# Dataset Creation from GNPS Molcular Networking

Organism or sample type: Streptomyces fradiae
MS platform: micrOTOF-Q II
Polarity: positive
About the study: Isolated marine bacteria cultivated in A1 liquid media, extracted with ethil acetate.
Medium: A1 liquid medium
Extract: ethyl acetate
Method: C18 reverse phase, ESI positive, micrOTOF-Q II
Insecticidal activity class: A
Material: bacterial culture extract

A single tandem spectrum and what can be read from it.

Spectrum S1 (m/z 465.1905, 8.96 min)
99.0434 4% [C5H7O2+] / 269.1078 4% [C19H13N2+] /
281.0966 7% [C21H13O+] / 282.1015 19% [C19H12N3+] /
283.1067 6% / 292.0945 3% [C18H14NO3+] /
293.1030 5% / 308.1167 7% [C21H14N3+] /
309.0921 14% [C22H13O2+] / 310.0953 14% [C20H12N3O+] /
311.1035 10% [C22H15O2+] / 336.1094 11% [C22H14N3O+] /
337.1236 4% [C24H17O2+] / 347.1008 6% /
348.1100 5% [C23H14N3O+] / 378.1443 17% [C26H20NO2+] /
379.1488 4% / 465.1896 100% [C28H25N4O3+ precursor]
Annotation: Ion formula probably C28H25N4O3+. Another ion of the same compound would help confirm this.
